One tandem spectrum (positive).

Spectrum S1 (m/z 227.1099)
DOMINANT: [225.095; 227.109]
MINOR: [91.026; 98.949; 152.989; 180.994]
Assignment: Formula candidates: C12H19O2S+ (score 0.18, explains 38%). RT = 134 s

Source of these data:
Source given for the study: Several mushrooms species
Mass spectrometer: impact HD
Sample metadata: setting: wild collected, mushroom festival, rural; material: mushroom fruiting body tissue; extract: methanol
Dataset: Mount Pisgah Mushrooms 2019 Samples
MassIVE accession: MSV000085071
